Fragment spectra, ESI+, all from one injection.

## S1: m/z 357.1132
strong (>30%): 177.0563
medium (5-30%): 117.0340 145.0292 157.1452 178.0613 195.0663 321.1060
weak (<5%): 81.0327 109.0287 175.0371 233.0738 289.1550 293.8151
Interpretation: Tentative composition C16H21O9+. This ion alone may not settle the call. Estimated probability 0.70. Eluted at 6.6 min.
Peak formulas, by exact mass: m/z 109.0287 C6H5O2+; m/z 117.0340 C8H5O+; m/z 145.0292 C9H5O2+; m/z 175.0371 C10H7O3+ (C6H14O6 lost); m/z 177.0563 C10H9O3+ (C6H12O6 lost); m/z 195.0663 C10H11O4+ (C6H10O5 lost)

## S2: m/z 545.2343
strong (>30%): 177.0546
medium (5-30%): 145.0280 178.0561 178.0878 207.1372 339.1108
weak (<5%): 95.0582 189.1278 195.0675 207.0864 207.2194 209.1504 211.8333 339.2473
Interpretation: Tentative composition C29H37O10+. Estimated probability 0.82. Eluted at 6.7 min.
Peak formulas, by exact mass: m/z 145.0280 C9H5O2+; m/z 177.0546 C10H9O3+; m/z 189.1278 C13H17O+; m/z 207.1372 C13H19O2+; m/z 339.1108 C16H19O8+

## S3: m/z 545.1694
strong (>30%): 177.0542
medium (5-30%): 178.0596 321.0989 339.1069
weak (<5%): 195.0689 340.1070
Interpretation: Likely 4,5-Diferuloylquinic acid, COc1cc(C=CC(=O)OC2CC(O)(C(=O)O)CC(O)C2OC(=O)C=Cc2ccc(O)c(OC)c2)ccc1O or a close isomer (C27H28O12, [M+H]+). Class: Organooxygen compounds. Estimated probability 0.79. Eluted at 7.0 min.
Peak formulas, by exact mass: m/z 177.0542 C10H9O3+; m/z 339.1069 C16H19O8+

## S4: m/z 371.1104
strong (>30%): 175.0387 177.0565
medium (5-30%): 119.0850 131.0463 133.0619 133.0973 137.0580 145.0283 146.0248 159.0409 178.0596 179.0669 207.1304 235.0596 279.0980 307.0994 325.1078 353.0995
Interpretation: Tentative composition C20H19O7+. This ion alone may not settle the call. Estimated probability 0.72. Eluted at 7.5 min.
Peak formulas, by exact mass: m/z 119.0850 C9H11+; m/z 137.0580 C8H9O2+; m/z 145.0283 C9H5O2+; m/z 175.0387 C10H7O3+ (C10H12O4 lost); m/z 177.0565 C10H9O3+ (C10H10O4 lost); m/z 235.0596 C12H11O5+ (C8H8O2 lost); m/z 279.0980 C18H15O3+ (C2H4O4 lost); m/z 307.0994 C19H15O4+ (CH2O2 + H2O lost); m/z 325.1078 C19H17O5+ (CH2O2 lost); m/z 353.0995 C20H17O6+ (H2O lost)

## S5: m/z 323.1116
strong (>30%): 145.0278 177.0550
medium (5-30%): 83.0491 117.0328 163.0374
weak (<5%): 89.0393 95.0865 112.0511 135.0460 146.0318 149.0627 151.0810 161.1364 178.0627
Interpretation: [M+H-H2O]+ of C16H20O8; a weak lead is COc1cc(C=CC(=O)OC2C(C)OC(O)C(O)C2O)ccc1O or something close to it. Class: Cinnamic acids and derivatives. Estimated probability 0.52. Eluted at 8.2 min.
Possible structures for C16H20O8 [M+H-H2O]+ (probability): COc1cc(C=CC(=O)OC2C(C)OC(O)C(O)C2O)ccc1O (0.40); COc1cc(C=CC(=O)OC2C(O)C(C)OC(O)C2O)ccc1O (0.06); COc1cc(C=CC(=O)OC2C(O)OC(C)C(O)C2O)ccc1O (0.06); something else (0.48)
Peak formulas, by exact mass: m/z 83.0491 C5H7O+; m/z 89.0393 C7H5+; m/z 117.0328 C8H5O+; m/z 145.0278 C9H5O2+ (C7H14O5 lost); m/z 163.0374 C9H7O3+ (C7H12O4 lost); m/z 177.0550 C10H9O3+ (C6H10O4 lost)

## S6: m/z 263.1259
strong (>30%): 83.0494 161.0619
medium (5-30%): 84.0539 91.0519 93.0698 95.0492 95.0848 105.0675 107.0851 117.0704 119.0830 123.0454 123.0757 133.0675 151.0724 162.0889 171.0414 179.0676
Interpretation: Tentative composition C15H19O4+. Estimated probability 0.54. Eluted at 8.8 min.
Peak formulas, by exact mass: m/z 83.0494 C5H7O+ (C10H12O3 lost); m/z 93.0698 C7H9+ (C8H10O4 lost); m/z 95.0492 C6H7O+ (C9H12O3 lost); m/z 95.0848 C7H11+ (C8H8O4 lost); m/z 107.0851 C8H11+ (C7H8O4 lost); m/z 117.0704 C9H9+ (C6H10O4 lost); m/z 123.0454 C7H7O2+ (C8H12O2 lost)

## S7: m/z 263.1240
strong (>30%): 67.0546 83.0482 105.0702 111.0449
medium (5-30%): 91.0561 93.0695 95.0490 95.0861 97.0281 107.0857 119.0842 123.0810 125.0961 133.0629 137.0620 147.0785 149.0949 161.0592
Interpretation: Tentative composition C15H19O4+. This spectrum alone may not be enough to confirm it. Estimated probability 0.66. Eluted at 9.4 min.
Peak formulas, by exact mass: m/z 67.0546 C5H7+ (C10H12O4 lost); m/z 83.0482 C5H7O+ (C10H12O3 lost); m/z 93.0695 C7H9+ (C8H10O4 lost); m/z 95.0490 C6H7O+ (C9H12O3 lost); m/z 95.0861 C7H11+ (C8H8O4 lost); m/z 97.0281 C5H5O2+ (C10H14O2 lost); m/z 105.0702 C8H9+ (C7H10O4 lost); m/z 107.0857 C8H11+ (C7H8O4 lost); m/z 111.0449 C6H7O2+ (C9H12O2 lost); m/z 119.0842 C9H11+ (C6H8O4 lost); m/z 123.0810 C8H11O+ (C7H8O3 lost); m/z 125.0961 C8H13O+ (C7H6O3 lost); m/z 133.0629 C9H9O+ (C6H10O3 lost); m/z 147.0785 C10H11O+ (C5H8O3 lost); m/z 149.0949 C10H13O+ (C5H6O3 lost); m/z 161.0592 C10H9O2+ (C5H10O2 lost)

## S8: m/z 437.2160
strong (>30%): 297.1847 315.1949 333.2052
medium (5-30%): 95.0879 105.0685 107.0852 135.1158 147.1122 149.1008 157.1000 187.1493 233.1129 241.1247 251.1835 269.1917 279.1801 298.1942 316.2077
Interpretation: Tentative composition C23H33O8+. Estimated probability 0.56. Eluted at 12.3 min.
Peak formulas, by exact mass: m/z 105.0685 C8H9+; m/z 107.0852 C8H11+; m/z 135.1158 C10H15+; m/z 157.1000 C12H13+; m/z 187.1493 C14H19+; m/z 241.1247 C16H17O2+ (C7H16O6 lost); m/z 251.1835 C12H27O5+ (C11H6O3 lost); m/z 269.1917 C19H25O+ (C4H8O7 lost); m/z 279.1801 C13H27O6+ (C10H6O2 lost); m/z 297.1847 C20H25O2+ (C3H8O6 lost); m/z 315.1949 C20H27O3+ (C3H6O5 lost); m/z 333.2052 C20H29O4+ (C3H4O4 lost)

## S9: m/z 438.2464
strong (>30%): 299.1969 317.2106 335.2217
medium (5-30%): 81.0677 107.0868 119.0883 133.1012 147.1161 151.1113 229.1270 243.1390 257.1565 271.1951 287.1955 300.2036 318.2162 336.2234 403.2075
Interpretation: Tentative composition C23H36NO7+. Estimated probability 0.76. Eluted at 12.8 min.
Peak formulas, by exact mass: m/z 107.0868 C8H11+; m/z 133.1012 C10H13+; m/z 147.1161 C11H15+; m/z 151.1113 C10H15O+; m/z 243.1390 C16H19O2+ (C7H17NO5 lost); m/z 299.1969 C20H27O2+ (C3H9NO5 lost); m/z 317.2106 C20H29O3+ (C3H7NO4 lost); m/z 335.2217 C20H31O4+ (C3H5NO3 lost); m/z 403.2075 C23H31O6+ (H2O + NH3 lost)

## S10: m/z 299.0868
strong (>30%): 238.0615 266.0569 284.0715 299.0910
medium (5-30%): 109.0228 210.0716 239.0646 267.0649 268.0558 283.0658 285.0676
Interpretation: Tentatively 5-hydroxy-6,7-dimethoxyflavone, COc1cc2oc(-c3ccccc3)cc(=O)c2c(O)c1OC (C17H14O5, [M+H]+). Estimated probability 0.55. Eluted at 13.4 min.
Possible structures for C17H14O5 [M+H]+ (probability): 5-hydroxy-6,7-dimethoxyflavone, COc1cc2oc(-c3ccccc3)cc(=O)c2c(O)c1OC (0.55); COc1cc2oc(-c3ccccc3)cc(=O)c2c(OC)c1O (0.03); something else (0.42)
Peak formulas, by exact mass: m/z 267.0649 C16H11O4+ (CH4O lost); m/z 299.0910 C17H15O5+ (precursor)

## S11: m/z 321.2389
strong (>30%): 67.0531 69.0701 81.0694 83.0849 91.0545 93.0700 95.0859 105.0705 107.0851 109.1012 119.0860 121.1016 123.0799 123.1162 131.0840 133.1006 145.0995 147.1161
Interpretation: Tentative composition C20H33O3+. Estimated probability 0.53. Eluted at 14.6 min.
Peak formulas, by exact mass: m/z 67.0531 C5H7+; m/z 69.0701 C5H9+; m/z 81.0694 C6H9+; m/z 83.0849 C6H11+; m/z 91.0545 C7H7+; m/z 93.0700 C7H9+; m/z 95.0859 C7H11+; m/z 105.0705 C8H9+; m/z 107.0851 C8H11+; m/z 109.1012 C8H13+; m/z 119.0860 C9H11+; m/z 121.1016 C9H13+; m/z 123.0799 C8H11O+ (C12H22O2 lost); m/z 123.1162 C9H15+ (C11H18O3 lost); m/z 131.0840 C10H11+ (C10H22O3 lost); m/z 133.1006 C10H13+ (C10H20O3 lost); m/z 145.0995 C11H13+ (C9H20O3 lost); m/z 147.1161 C11H15+ (C9H18O3 lost)

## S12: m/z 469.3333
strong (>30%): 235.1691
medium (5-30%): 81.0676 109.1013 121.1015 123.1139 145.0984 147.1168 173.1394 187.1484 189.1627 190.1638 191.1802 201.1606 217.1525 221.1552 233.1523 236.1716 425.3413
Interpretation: Tentative composition C30H45O4+. Estimated probability 0.84. Eluted at 18.4 min.
Peak formulas, by exact mass: m/z 109.1013 C8H13+; m/z 121.1015 C9H13+; m/z 147.1168 C11H15+; m/z 187.1484 C14H19+; m/z 189.1627 C14H21+; m/z 191.1802 C14H23+; m/z 221.1552 C14H21O2+; m/z 233.1523 C15H21O2+; m/z 235.1691 C15H23O2+; m/z 425.3413 C29H45O2+ (CO2 lost)

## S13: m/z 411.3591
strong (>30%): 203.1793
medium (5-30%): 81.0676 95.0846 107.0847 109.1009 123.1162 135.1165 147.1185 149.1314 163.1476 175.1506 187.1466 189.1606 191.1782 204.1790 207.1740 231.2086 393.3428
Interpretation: Tentative composition C29H47O+. Estimated probability 0.69. Eluted at 20.7 min.
Peak formulas, by exact mass: m/z 95.0846 C7H11+; m/z 107.0847 C8H11+; m/z 109.1009 C8H13+; m/z 123.1162 C9H15+; m/z 135.1165 C10H15+; m/z 147.1185 C11H15+; m/z 149.1314 C11H17+; m/z 163.1476 C12H19+; m/z 187.1466 C14H19+; m/z 191.1782 C14H23+; m/z 203.1793 C15H23+; m/z 207.1740 C14H23O+; m/z 231.2086 C17H27+ (C12H20O lost)

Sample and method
Source: Eremophila platycalyx
Mass spectrometer: micrOTOF-Q II
Study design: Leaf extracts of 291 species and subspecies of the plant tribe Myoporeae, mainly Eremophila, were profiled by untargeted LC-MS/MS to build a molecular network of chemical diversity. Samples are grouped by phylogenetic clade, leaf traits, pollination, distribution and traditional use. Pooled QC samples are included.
Sample metadata: material: leaf extract; setting: eremean; phylogenetic clade: h11
Dataset: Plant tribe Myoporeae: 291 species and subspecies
